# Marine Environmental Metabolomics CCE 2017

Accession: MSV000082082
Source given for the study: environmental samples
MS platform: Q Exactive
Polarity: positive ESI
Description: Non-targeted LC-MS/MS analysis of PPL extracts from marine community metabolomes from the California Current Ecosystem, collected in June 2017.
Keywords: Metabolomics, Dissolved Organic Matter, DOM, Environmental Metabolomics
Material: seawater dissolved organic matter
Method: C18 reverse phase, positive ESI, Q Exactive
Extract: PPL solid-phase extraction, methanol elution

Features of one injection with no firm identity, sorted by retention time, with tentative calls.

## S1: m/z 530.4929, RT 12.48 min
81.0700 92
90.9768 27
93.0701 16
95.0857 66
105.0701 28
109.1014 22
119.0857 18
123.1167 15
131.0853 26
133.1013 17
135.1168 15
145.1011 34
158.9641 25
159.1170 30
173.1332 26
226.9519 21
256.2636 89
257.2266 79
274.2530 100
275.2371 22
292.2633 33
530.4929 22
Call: Tentatively the lipid Cer 35:3;O2 (C35H65NO3, [M+H-H2O]+). Estimated probability 0.58.
Peaks:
- m/z 81.0700 C6H9+
- m/z 93.0701 C7H9+
- m/z 95.0857 C7H11+
- m/z 105.0701 C8H9+
- m/z 109.1014 C8H13+
- m/z 119.0857 C9H11+
- m/z 123.1167 C9H15+
- m/z 131.0853 C10H11+
- m/z 133.1013 C10H13+
- m/z 135.1168 C10H15+
- m/z 145.1011 C11H13+
- m/z 159.1170 C12H15+
- m/z 173.1332 C13H17+
- m/z 256.2636 C16H34NO+
- m/z 257.2266 C19H29+
- m/z 274.2530 C19H32N+
- m/z 275.2371 C19H31O+
- m/z 292.2633 C19H34NO+
- m/z 530.4929 C35H64NO2+ (precursor)

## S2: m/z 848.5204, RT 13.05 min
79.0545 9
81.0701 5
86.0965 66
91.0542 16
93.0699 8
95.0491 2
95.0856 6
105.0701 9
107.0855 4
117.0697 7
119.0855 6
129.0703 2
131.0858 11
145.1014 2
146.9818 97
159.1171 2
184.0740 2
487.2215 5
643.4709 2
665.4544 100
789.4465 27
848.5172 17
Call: Ion C48H76NNaO8P+, likely [M+Na]+ of C48H76NO8P; structure open. Class: Glycerophospholipids. Estimated probability 0.95.
Peaks:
- m/z 79.0545 C6H7+
- m/z 81.0701 C6H9+
- m/z 86.0965 C5H12N+
- m/z 91.0542 C7H7+
- m/z 93.0699 C7H9+
- m/z 95.0856 C7H11+
- m/z 105.0701 C8H9+
- m/z 117.0697 C9H9+
- m/z 119.0855 C9H11+
- m/z 131.0858 C10H11+
- m/z 146.9818 C2H5NaO4P+
- m/z 487.2215 C25H37NaO6P+
- m/z 789.4465 C45H67NaO8P+ (C3H9N lost)
- m/z 848.5172 C48H76NNaO8P+ (precursor)

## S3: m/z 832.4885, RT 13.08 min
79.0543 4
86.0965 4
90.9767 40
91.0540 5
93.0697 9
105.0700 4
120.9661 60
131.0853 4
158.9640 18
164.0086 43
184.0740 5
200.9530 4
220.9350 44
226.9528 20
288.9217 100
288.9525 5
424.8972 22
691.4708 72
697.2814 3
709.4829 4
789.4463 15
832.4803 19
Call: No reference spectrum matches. No confident formula. Precursor loses C2H8NO4P to 691.4708. By mass alone: 93.0697 C7H9+, 91.0540 C7H7+.
